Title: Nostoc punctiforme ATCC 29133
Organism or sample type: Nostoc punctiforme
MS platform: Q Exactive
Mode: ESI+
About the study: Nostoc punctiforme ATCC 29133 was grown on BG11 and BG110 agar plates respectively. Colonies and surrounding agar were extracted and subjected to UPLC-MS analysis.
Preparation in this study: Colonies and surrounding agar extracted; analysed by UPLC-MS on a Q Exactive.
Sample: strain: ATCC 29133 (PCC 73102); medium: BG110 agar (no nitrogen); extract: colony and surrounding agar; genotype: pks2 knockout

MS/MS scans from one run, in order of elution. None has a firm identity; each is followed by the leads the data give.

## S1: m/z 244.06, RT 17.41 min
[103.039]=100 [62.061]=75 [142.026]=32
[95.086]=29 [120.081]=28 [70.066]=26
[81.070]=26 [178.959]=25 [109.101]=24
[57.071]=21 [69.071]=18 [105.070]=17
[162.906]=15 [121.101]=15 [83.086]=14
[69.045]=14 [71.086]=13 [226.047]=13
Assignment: Fragments with one fitting formula: 105.070 C8H9+, 103.039 C4H7O3+, 81.070 C6H9+, 70.066 C4H8N+, 69.071 C5H9+, 69.045 C3H5N2+, 62.061 C2H8NO+, 57.071 C4H9+. Commonly read as 70.066 (proline immonium), though other structures fit.

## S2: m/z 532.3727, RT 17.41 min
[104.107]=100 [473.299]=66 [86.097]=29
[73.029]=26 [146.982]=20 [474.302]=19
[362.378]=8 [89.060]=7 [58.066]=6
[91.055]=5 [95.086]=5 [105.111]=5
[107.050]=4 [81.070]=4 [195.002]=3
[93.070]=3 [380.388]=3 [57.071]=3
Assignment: Fragments with one fitting formula: 104.107 C5H14NO+, 89.060 C4H9O2+, 86.097 C5H12N+, 73.029 C3H5O2+, 58.066 C3H8N+. Commonly read as 104.107 (choline), though other structures fit.

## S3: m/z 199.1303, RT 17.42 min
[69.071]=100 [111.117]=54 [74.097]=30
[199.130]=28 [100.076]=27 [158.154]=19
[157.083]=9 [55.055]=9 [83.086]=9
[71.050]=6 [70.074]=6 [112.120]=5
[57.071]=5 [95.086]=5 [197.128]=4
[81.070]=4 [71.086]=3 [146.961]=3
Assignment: Unknown.

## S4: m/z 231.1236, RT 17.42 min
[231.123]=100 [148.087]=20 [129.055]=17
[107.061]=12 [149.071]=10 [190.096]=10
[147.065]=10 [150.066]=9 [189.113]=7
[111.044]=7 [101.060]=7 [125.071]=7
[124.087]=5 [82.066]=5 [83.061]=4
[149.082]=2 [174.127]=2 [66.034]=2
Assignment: Fragments with one fitting formula: 125.071 C6H9N2O+, 124.087 C6H10N3+, 111.044 C6H7O2+, 107.061 C6H7N2+, 101.060 C5H9O2+, 83.061 C4H7N2+, 82.066 C5H8N+, 66.034 C4H4N+.

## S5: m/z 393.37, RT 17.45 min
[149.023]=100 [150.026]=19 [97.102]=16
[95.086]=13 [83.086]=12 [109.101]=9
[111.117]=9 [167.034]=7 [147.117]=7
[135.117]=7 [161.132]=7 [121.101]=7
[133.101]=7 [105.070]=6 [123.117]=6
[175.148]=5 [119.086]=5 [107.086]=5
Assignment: Fragments with one fitting formula: 135.117 C10H15+, 133.101 C10H13+, 123.117 C9H15+, 121.101 C9H13+, 111.117 C8H15+, 109.101 C8H13+, 105.070 C8H9+, 97.102 C7H13+, 95.086 C7H11+, 83.086 C6H11+.

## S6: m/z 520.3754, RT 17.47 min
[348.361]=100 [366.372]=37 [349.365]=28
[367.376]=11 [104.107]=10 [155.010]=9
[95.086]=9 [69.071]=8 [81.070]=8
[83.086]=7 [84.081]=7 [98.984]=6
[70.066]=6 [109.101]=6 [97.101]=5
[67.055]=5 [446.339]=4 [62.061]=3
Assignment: Fragments with one fitting formula: 109.101 C8H13+, 104.107 C5H14NO+, 97.101 C7H13+, 95.086 C7H11+, 84.081 C5H10N+, 83.086 C6H11+, 81.070 C6H9+, 70.066 C4H8N+, 69.071 C5H9+.

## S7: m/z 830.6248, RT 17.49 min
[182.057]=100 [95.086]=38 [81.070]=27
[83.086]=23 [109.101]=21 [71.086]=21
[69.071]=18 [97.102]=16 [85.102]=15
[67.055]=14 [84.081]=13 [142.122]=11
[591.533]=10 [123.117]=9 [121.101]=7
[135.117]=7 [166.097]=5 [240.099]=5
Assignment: Fragments with one fitting formula: 135.117 C10H15+, 123.117 C9H15+, 121.101 C9H13+, 109.101 C8H13+, 97.102 C7H13+, 95.086 C7H11+, 85.102 C6H13+, 84.081 C5H10N+, 83.086 C6H11+, 81.070 C6H9+, 71.086 C5H11+, 69.071 C5H9+, 67.055 C5H7+.

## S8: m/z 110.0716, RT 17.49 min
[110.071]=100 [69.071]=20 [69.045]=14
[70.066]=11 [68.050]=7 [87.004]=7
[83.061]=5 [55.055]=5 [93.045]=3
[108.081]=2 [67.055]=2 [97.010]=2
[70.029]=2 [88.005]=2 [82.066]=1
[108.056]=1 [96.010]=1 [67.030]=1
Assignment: Fragments with one fitting formula: 108.056 C5H6N3+, 93.045 C5H5N2+, 83.061 C4H7N2+, 82.066 C5H8N+, 69.071 C5H9+, 69.045 C3H5N2+, 68.050 C4H6N+, 67.055 C5H7+, 67.030 C3H3N2+.

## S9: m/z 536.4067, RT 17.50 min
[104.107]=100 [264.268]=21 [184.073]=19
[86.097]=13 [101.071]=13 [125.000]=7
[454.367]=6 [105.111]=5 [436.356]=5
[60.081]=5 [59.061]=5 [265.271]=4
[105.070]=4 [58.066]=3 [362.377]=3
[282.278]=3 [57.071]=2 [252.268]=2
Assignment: Fragments with one fitting formula: 104.107 C5H14NO+, 101.071 C4H9N2O+, 86.097 C5H12N+. Commonly read as 104.107 (choline), though other structures fit.

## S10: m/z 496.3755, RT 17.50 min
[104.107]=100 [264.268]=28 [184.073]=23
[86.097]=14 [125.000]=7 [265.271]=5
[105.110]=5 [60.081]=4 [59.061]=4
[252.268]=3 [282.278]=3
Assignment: Fragments with one fitting formula: 104.107 C5H14NO+, 86.097 C5H12N+. Commonly read as 104.107 (choline), though other structures fit. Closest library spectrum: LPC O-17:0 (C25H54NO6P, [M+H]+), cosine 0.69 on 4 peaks; too weak to name it.

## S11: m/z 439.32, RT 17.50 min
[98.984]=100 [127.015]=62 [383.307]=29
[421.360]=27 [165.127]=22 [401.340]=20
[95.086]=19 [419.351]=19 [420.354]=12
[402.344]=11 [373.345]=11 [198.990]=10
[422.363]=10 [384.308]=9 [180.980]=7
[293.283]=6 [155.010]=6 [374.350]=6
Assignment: Fragments with one fitting formula: 95.086 C7H11+.

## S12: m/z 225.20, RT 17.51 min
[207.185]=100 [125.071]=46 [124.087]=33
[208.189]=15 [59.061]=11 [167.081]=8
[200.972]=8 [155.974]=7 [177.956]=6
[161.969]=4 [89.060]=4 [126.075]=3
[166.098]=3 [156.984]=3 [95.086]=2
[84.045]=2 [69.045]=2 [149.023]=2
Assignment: No annotation.

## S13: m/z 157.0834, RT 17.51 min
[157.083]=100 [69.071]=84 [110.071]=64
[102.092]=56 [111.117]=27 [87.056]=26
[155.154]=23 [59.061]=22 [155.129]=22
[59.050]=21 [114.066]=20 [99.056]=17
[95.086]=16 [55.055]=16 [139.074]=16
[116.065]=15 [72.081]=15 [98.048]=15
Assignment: Fragments with one fitting formula: 114.066 C4H8N3O+, 110.071 C5H8N3+, 99.056 C4H7N2O+, 87.056 C3H7N2O+, 59.050 C3H7O+. Commonly read as 110.071 (histidine immonium), though other structures fit.

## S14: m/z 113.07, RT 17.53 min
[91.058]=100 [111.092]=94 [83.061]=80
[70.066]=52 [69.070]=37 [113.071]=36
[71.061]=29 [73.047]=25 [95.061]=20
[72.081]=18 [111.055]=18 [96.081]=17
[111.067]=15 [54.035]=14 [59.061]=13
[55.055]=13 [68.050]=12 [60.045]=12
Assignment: Fragments with one fitting formula: 111.055 C5H7N2O+, 95.061 C5H7N2+, 83.061 C4H7N2+, 71.061 C3H7N2+, 70.066 C4H8N+, 69.070 C5H9+, 68.050 C4H6N+, 60.045 C2H6NO+, 59.061 C2H7N2+. Commonly read as 70.066 (proline immonium), though other structures fit.

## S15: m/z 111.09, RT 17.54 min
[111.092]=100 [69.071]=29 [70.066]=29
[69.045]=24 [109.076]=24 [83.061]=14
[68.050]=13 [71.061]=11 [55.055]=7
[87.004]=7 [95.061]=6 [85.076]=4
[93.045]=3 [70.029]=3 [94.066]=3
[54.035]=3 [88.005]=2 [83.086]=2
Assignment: Fragments with one fitting formula: 109.076 C6H9N2+.

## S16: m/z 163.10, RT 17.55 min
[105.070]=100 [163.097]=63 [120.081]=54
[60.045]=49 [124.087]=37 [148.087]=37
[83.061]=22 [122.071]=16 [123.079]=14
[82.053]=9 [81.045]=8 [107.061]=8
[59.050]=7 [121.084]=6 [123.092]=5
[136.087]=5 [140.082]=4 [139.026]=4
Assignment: Fragments with one fitting formula: 120.081 C8H10N+, 107.061 C6H7N2+, 105.070 C8H9+, 83.061 C4H7N2+, 81.045 C4H5N2+. Commonly read as 120.081 (phenylalanine immonium), though other structures fit.

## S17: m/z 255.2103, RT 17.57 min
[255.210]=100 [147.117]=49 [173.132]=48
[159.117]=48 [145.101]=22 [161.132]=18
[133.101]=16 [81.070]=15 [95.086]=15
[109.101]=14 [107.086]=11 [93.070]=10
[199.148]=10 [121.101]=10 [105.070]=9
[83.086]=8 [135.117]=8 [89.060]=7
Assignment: Fragments with one fitting formula: 135.117 C10H15+, 133.101 C10H13+, 121.101 C9H13+, 109.101 C8H13+, 107.086 C8H11+, 105.070 C8H9+, 95.086 C7H11+, 93.070 C7H9+, 83.086 C6H11+, 81.070 C6H9+.

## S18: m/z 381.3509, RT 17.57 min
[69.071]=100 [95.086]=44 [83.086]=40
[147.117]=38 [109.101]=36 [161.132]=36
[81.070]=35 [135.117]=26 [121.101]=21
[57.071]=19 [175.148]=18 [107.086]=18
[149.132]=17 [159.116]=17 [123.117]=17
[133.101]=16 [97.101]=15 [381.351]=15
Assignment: Fragments with one fitting formula: 135.117 C10H15+, 133.101 C10H13+, 123.117 C9H15+, 121.101 C9H13+, 109.101 C8H13+, 107.086 C8H11+, 97.101 C7H13+, 95.086 C7H11+, 83.086 C6H11+, 81.070 C6H9+, 69.071 C5H9+, 57.071 C4H9+.

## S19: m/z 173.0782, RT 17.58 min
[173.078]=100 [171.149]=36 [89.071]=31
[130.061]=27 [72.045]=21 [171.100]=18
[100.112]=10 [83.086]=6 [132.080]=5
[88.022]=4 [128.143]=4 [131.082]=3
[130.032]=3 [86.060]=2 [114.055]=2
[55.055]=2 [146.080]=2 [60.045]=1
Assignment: Fragments with one fitting formula: 131.082 C5H11N2O2+.

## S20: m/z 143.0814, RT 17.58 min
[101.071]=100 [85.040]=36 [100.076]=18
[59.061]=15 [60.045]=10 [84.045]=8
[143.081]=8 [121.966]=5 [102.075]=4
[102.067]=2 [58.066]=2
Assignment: Fragments with one fitting formula: 101.071 C4H9N2O+, 100.076 C5H10NO+, 85.040 C3H5N2O+, 84.045 C4H6NO+, 60.045 C2H6NO+, 59.061 C2H7N2+.

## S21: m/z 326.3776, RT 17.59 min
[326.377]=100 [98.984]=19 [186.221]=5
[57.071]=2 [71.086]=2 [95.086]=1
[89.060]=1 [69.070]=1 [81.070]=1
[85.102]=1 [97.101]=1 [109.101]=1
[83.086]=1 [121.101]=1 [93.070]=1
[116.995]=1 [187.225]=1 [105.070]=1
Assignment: Fragments with one fitting formula: 109.101 C8H13+, 97.101 C7H13+, 95.086 C7H11+, 89.060 C4H9O2+, 85.102 C6H13+, 81.070 C6H9+, 71.086 C5H11+, 69.070 C5H9+, 57.071 C4H9+.

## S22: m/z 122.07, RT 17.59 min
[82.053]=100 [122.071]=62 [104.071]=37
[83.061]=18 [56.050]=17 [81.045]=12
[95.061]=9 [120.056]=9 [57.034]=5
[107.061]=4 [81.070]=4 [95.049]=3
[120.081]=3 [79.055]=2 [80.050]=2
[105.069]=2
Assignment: Fragments with one fitting formula: 120.056 C6H6N3+, 95.061 C5H7N2+, 83.061 C4H7N2+, 81.045 C4H5N2+, 56.050 C3H6N+.

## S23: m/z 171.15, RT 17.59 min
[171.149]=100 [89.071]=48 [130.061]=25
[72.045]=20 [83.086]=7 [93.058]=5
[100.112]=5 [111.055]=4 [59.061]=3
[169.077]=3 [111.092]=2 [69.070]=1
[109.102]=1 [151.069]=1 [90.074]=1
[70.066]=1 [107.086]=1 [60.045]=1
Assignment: Fragments with one fitting formula: 111.092 C6H11N2+, 100.112 C6H14N+, 89.071 C3H9N2O+, 83.086 C6H11+, 72.045 C3H6NO+, 59.061 C2H7N2+.

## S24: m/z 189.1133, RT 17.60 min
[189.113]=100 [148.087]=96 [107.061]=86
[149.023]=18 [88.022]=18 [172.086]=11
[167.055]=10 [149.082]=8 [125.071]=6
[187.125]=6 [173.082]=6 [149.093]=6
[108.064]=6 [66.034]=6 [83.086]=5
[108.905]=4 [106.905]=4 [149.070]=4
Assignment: Fragments with one fitting formula: 107.061 C6H7N2+, 66.034 C4H4N+.

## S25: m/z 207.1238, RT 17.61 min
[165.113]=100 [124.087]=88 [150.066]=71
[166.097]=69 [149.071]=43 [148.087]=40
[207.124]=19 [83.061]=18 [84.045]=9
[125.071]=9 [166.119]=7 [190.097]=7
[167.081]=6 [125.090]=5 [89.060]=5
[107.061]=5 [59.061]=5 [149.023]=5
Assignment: Fragments with one fitting formula: 125.071 C6H9N2O+, 124.087 C6H10N3+, 107.061 C6H7N2+, 89.060 C4H9O2+, 84.045 C4H6NO+, 83.061 C4H7N2+.
